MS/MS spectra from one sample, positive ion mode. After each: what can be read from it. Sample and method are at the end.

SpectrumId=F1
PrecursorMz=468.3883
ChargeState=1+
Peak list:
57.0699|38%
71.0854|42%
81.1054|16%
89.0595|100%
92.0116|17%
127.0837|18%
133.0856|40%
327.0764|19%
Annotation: [M+NH4]+ of C24H50O7; a weak lead is Hexaethylene glycol monododecyl ether, CCCCCCCCCCCCOCCOCCOCCOCCOCCOCCO or something close to it. Likely class: Organooxygen compounds. It comes off at 46 s. Collision energy 50.
Peaks:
m/z 71.0854 C5H11+
m/z 57.0699 C4H9+
Ranked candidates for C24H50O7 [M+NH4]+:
Hexaethylene glycol monododecyl ether, CCCCCCCCCCCCOCCOCCOCCOCCOCCOCCO 0.57
not listed 0.43

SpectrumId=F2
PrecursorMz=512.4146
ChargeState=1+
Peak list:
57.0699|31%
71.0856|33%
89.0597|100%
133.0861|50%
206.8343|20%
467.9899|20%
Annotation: Likely Dodecylheptaglycol, CCCCCCCCCCCCOCCOCCOCCOCCOCCOCCOCCO or a close isomer (C26H54O8, [M+NH4]+). Likely class: Organooxygen compounds. It comes off at 46 s. Collision energy 50.
Peaks:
m/z 133.0861 C6H13O3+
m/z 89.0597 C4H9O2+
m/z 71.0856 C5H11+
m/z 57.0699 C4H9+
Ranked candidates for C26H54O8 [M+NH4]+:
Dodecylheptaglycol, CCCCCCCCCCCCOCCOCCOCCOCCOCCOCCOCCO 0.72
not listed 0.28

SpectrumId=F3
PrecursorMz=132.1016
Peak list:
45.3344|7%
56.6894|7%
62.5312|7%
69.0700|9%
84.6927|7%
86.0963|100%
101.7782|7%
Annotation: [M+H]+ of C6H13NO2; a weak lead is Isoleucine, CCC(C)C(N)C(=O)O or something close to it. Likely class: Carboxylic acids and derivatives. It comes off at 46 s. Collision energy 50.
Peaks:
m/z 86.0963 C5H12N+
m/z 69.0700 C5H9+
Ranked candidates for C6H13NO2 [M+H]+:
Isoleucine, CCC(C)C(N)C(=O)O 0.30
Leucine, CC(C)CC(N)C(=O)O 0.09
Norleucine, CCCCC(N)C(=O)O 0.03
not listed 0.58

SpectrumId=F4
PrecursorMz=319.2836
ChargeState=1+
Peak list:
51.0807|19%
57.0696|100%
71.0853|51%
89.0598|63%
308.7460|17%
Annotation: [M+H]+ of C18H38O4; a weak lead is 1-[2-[2-(2-butoxyethoxy)ethoxy]ethoxy]octane, CCCCCCCCOCCOCCOCCOCCCC or something close to it. Likely class: Organooxygen compounds. It comes off at 46 s. Collision energy 50.
Peaks:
m/z 71.0853 C5H11+
m/z 57.0696 C4H9+
Ranked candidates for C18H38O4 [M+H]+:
Triethylene Glycol Monododecyl Ether, CCCCCCCCCCCCOCCOCCOCCO 0.30
1-[2-[2-(2-butoxyethoxy)ethoxy]ethoxy]octane, CCCCCCCCOCCOCCOCCOCCCC 0.05
not listed 0.65

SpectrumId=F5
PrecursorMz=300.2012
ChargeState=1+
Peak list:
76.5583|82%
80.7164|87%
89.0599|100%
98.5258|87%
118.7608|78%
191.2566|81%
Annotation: Tentative composition C12H30NO7+. This scan alone may not settle the call. Some main peaks are unassigned, so the spectrum may be mixed. It comes off at 46 s. Collision energy 50.

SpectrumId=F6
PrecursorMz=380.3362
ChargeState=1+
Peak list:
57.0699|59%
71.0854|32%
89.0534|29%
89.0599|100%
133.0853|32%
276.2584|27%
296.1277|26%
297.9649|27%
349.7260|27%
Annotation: [M+NH4]+ of C20H42O5; a weak lead is 3,6,9,12-Tetraoxatetracosan-1-ol, CCCCCCCCCCCCOCCOCCOCCOCCO or something close to it. Likely class: Organooxygen compounds. It comes off at 46 s. Collision energy 50.
Peaks:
m/z 71.0854 C5H11+
m/z 57.0699 C4H9+
Ranked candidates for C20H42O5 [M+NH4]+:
3,6,9,12-Tetraoxatetracosan-1-ol, CCCCCCCCCCCCOCCOCCOCCOCCO 0.56
2-[2-[2-[2-(3-methylundecoxy)ethoxy]ethoxy]ethoxy]ethanol, CCCCCCCCC(C)CCOCCOCCOCCOCCO 0.04
not listed 0.40

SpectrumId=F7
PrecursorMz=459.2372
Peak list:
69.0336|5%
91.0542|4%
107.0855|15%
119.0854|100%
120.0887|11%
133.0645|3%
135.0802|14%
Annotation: Tentative composition C26H35O7+. The spectrum may be mixed. It comes off at 46 s. Collision energy 50.
Peaks:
m/z 135.0802 C9H11O+
m/z 119.0854 C9H11+
m/z 107.0855 C8H11+
m/z 91.0542 C7H7+
m/z 69.0336 C4H5O+

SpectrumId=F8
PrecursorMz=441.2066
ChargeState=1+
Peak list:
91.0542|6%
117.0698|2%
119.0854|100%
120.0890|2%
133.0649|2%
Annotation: By mass alone: 119.0854 C9H11+, 91.0542 C7H7+. It comes off at 46 s. Collision energy 50.

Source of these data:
Source: Homo sapiens (uninfected)
MS platform: Thermo Orbitrap Exploris 240
Health: uninfected
Dose: 41 µM
Material: red blood cells
Time: 8 h
This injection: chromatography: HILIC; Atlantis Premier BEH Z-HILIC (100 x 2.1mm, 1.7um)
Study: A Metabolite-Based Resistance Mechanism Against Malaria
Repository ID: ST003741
